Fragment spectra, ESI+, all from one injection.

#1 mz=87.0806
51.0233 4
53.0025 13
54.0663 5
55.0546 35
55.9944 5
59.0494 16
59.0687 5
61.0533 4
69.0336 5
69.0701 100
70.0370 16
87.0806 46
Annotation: C5H11O+; most likely C5H10O as [M+H]+. No structure assigned. Estimated probability 0.85. Retention time: 12.0 min.
Possible structures for C5H10O [M+H]+ (probability): Pentanal, CCCCC=O 0.31 | Cyclopentanol, OC1CCCC1 0.06 | 1-Penten-3-ol, C=CC(O)CC 0.05 | Tetrahydropyran, C1CCOCC1 0.05 | none of these 0.53
Peaks: 87.0806 C5H11O+ precursor | 69.0701 C5H9+ (H2O lost) | 59.0494 C3H7O+ (C2H4 lost) | 55.0546 C4H7+ (CH4O lost)

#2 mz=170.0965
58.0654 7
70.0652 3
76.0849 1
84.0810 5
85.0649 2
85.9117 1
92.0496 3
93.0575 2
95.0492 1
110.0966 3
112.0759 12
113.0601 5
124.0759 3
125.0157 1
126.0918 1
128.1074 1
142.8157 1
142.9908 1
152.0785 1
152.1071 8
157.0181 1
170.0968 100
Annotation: Composition C12H12N+; not identified further. Retention time: 10.4 min.

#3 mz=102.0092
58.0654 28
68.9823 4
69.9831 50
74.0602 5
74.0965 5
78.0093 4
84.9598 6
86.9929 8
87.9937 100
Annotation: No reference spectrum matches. No confident formula. Precursor loses CH4O to 69.9831. Retention time: 1.7 min.

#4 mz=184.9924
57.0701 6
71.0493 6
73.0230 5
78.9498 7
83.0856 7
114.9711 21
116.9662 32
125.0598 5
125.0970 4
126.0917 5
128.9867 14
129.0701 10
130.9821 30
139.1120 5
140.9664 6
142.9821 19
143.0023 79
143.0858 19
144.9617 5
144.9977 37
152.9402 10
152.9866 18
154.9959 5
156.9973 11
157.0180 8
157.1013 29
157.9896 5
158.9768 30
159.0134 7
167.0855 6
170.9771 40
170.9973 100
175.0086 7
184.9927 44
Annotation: Likely iron adduct ion: FeC9H7N+. Estimated probability 0.94. Retention time: 5.5 min.

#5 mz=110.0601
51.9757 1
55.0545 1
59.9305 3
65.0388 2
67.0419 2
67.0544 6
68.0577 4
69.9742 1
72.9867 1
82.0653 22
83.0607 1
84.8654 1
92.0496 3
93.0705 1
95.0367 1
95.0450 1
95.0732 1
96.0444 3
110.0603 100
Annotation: C6H8NO+; most likely C6H7NO as [M+H]+. No structure assigned. Estimated probability 0.81. Retention time: 9.7 min.
Peaks: 110.0603 C6H8NO+ precursor | 96.0444 C5H6NO+ (CH2 lost) | 92.0496 C6H6N+ (H2O lost) | 82.0653 C5H8N+ (CO lost) | 67.0544 C5H7+ (HNCO lost) | 65.0388 C5H5+ (CH3NO lost) | 55.0545 C4H7+ (C2HNO lost)

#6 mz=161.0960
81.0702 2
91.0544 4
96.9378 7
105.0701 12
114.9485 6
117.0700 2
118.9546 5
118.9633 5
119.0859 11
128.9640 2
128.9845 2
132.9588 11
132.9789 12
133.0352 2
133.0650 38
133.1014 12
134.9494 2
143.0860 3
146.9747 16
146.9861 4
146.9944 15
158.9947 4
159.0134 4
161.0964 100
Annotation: Composition C11H13O+; not identified further. Retention time: 9.8 min.

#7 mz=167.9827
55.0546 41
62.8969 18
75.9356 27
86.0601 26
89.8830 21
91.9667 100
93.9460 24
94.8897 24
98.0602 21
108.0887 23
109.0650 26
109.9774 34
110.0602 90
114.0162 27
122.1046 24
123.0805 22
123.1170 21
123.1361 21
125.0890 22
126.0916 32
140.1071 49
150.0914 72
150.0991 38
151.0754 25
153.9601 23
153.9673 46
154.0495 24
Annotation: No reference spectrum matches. No confident formula. Retention time: 12.6 min.

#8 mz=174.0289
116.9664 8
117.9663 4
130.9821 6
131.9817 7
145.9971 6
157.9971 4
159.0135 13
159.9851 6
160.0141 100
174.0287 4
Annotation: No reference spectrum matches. Ranked ion formulas (unconfirmed): C4H10NNaO3P+, score 0.09. Retention time: 9.3 min.

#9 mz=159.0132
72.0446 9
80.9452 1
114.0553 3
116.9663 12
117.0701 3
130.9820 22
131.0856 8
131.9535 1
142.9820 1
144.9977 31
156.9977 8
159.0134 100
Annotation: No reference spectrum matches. No confident formula. Precursor loses C2H4 to 130.9820, C3H6 to 116.9663. Retention time: 11.3 min.

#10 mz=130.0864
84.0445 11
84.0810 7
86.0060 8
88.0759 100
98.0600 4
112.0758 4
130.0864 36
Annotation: C6H12NO2+; most likely C6H11NO2 as [M+H]+. No structure assigned. Estimated probability 0.70. Retention time: 4.8 min.
Peaks: 130.0864 C6H12NO2+ precursor | 112.0758 C6H10NO+ (H2O lost) | 98.0600 C5H8NO+ (CH4O lost) | 88.0759 C4H10NO+ (C2H2O lost) | 84.0810 C5H10N+ (CH2O2 lost) | 84.0445 C4H6NO+ (C2H6O lost)

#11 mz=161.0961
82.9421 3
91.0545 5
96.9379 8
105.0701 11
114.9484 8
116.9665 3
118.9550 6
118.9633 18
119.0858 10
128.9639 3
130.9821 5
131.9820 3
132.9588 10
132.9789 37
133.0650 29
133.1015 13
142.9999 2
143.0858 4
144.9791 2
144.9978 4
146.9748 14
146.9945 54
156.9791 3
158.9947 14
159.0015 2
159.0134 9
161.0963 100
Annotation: Best ion formula, uncertain: C11H13O+. Retention time: 7.7 min.

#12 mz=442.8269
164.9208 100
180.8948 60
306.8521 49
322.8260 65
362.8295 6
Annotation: Reads as inorganic or metal-containing ion. Estimated probability 0.80. Retention time: 1.9 min.

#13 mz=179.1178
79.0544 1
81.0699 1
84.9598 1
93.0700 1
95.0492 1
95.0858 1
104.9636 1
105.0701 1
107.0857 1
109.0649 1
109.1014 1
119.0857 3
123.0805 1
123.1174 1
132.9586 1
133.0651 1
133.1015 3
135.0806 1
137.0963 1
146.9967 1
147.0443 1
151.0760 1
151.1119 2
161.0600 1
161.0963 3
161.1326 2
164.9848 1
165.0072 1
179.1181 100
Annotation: Composition C10H15N2O+; not identified further. Retention time: 9.9 min.

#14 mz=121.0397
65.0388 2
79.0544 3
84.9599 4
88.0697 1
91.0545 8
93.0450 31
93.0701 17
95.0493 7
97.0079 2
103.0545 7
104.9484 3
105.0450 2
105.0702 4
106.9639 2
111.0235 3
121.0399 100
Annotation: Composition C6H5N2O+; not identified further. Retention time: 2.2 min.

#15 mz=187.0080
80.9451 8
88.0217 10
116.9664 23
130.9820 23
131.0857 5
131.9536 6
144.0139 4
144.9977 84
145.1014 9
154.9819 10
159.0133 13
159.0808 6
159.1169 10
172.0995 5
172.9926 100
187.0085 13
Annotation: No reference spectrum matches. No confident formula. Precursor loses CO to 159.0133, CH4O to 154.9819, C2H2O to 144.9977. Retention time: 11.3 min.

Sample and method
Instrument: Q Exactive HF
Study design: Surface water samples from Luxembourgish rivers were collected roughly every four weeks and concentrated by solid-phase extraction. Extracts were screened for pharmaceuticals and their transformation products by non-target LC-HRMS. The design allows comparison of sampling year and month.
This injection: material: river surface water; method: LC-HRMS Q Exactive HF, positive mode; setting: river, Luxembourg monitoring; extract: solid-phase extraction (HLB disk), acetonitrile/water 10:90
Dataset: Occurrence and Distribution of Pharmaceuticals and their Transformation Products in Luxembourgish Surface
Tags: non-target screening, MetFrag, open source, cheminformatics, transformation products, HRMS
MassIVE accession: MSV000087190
